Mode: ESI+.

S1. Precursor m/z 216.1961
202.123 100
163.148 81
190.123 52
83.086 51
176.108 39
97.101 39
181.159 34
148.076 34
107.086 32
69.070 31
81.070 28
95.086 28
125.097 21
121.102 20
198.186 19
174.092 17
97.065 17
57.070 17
Ion formula C12H26NO2+; adduct and structure open. (p = 1.00). Retention time: 206 s.
Peak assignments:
198.186 C12H24NO+ (H2O lost)
181.159 C12H21O+ (H2O + NH3 lost)
163.148 C12H19+ (2 H2O + NH3 lost)
121.102 C9H13+ (C3H13NO2 lost)
107.086 C8H11+
97.101 C7H13+
97.065 C6H9O+
95.086 C7H11+
83.086 C6H11+
81.070 C6H9+
69.070 C5H9+
57.070 C4H9+

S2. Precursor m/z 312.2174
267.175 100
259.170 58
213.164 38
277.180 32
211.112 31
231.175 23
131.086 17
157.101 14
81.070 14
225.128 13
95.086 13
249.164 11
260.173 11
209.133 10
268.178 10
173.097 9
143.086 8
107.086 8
Ion C17H30NO4+, likely [M+NH4]+ of C17H26O4; structure open. (p = 0.81). Retention time: 208 s.
Peak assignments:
277.180 C17H25O3+ (H2O + NH3 lost)
259.170 C17H23O2+ (2 H2O + NH3 lost)
231.175 C16H23O+ (CH7NO3 lost)
213.164 C16H21+ (CH9NO4 lost)
209.133 C16H17+
157.101 C12H13+
143.086 C11H11+
131.086 C10H11+
107.086 C8H11+
95.086 C7H11+
81.070 C6H9+

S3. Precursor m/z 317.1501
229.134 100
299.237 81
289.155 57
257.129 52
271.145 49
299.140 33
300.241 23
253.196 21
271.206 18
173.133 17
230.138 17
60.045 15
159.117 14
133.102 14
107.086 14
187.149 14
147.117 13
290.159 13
Ion C17H21N2O4+, likely [M+H]+ of C17H20N2O4; structure open. (p = 0.74). Retention time: 219 s.
Peak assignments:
299.140 C17H19N2O3+ (H2O lost)
289.155 C16H21N2O3+ (CO lost)
271.145 C16H19N2O2+ (CH2O2 lost)
257.129 C15H17N2O2+ (C2H4O2 lost)
229.134 C14H17N2O+ (C3H4O3 lost)
187.149 C14H19+
173.133 C13H17+
159.117 C12H15+
147.117 C11H15+
133.102 C10H13+
107.086 C8H11+
60.045 C2H6NO+

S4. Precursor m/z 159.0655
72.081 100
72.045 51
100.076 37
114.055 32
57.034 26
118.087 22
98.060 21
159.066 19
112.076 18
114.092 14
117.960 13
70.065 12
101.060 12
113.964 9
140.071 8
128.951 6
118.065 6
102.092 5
Low-mass fragments fit 114.055 C5H8NO2+, 101.060 C5H9O2+, 98.060 C5H8NO+, 57.034 C3H5O+. Retention time: 263 s.

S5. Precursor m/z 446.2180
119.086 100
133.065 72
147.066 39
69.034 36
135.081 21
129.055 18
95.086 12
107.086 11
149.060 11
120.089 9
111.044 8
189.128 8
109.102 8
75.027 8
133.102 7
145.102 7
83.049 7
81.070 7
Formula candidates: C24H32NO7+ (score 0.81, explains 90%). Assuming C24H32NO7+: fragment formulas: 189.128 C13H17O+, 149.060 C9H9O2+, 147.066 C6H11O4+, 145.102 C11H13+, 135.081 C9H11O+, 133.102 C10H13+, 133.065 C9H9O+, 129.055 C6H9O3+, 119.086 C9H11+, 111.044 C6H7O2+, 109.102 C8H13+, 107.086 C8H11+, 95.086 C7H11+, 83.049 C5H7O+, 81.070 C6H9+, 69.034 C4H5O+. Retention time: 263 s.

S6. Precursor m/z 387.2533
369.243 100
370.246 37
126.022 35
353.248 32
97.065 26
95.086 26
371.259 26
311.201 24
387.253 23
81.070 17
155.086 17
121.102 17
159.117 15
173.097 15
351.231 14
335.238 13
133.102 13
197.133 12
Ion C24H35O4+, likely [M+H]+ of C24H34O4; structure open. Likely class: Steroids and steroid derivatives. (p = 0.82). Retention time: 266 s.
Peak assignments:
387.253 precursor
369.243 C24H33O3+ (H2O lost)
311.201 C21H27O2+ (C3H8O2 lost)
197.133 C15H17+
173.097 C12H13O+
159.117 C12H15+
155.086 C12H11+
133.102 C10H13+
121.102 C9H13+
97.065 C6H9O+
95.086 C7H11+
81.070 C6H9+

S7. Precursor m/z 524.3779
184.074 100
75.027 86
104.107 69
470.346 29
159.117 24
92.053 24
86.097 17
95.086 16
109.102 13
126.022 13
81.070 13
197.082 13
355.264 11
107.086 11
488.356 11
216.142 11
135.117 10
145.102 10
Precursor loses 2 H2O to 488.356, 3 H2O to 470.346. Formula candidates: C30H54NO4S+ (score 0.76, explains 96%). Top candidate: [M+H]+ of C30H53NO4S. Assuming C30H54NO4S+: peaks explained: 488.356 C30H50NO2S+, 470.346 C30H48NOS+, 216.142 C11H22NOS+, 197.082 C10H13O4+, 159.117 C12H15+, 145.102 C11H13+, 135.117 C10H15+, 126.022 C2H8NO3S+, 109.102 C8H13+, 107.086 C8H11+, 104.107 C5H14NO+, 95.086 C7H11+, 92.053 C3H10NS+, 86.097 C5H12N+, 81.070 C6H9+, 75.027 C3H7S+. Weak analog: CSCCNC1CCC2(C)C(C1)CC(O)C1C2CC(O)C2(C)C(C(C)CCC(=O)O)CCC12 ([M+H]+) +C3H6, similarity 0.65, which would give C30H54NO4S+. Retention time: 277 s.

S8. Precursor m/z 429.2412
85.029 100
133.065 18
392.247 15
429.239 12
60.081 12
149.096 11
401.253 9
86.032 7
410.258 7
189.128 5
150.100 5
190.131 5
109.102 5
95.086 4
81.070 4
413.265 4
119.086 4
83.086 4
Low-mass fragments fit 149.096 C10H13O+, 85.029 C4H5O2+, 60.081 C3H10N+. Often a marker: 85.029 (the acylcarnitine marker); isomers are possible. Retention time: 284 s.

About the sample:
Organism: Mus musculus
Instrument: Q-Exactive
Preparation in this study: Fecal extracts analysed on Vanquish UHPLC with Q Exactive MS, Kinetex C18 column (50x2 mm, 1.7 um); features detected with MZmine 4.2 and feature-based molecular networking.
Material: feces
Genotype: Apoe knockout
Study: ApoEKO IHC mousegut
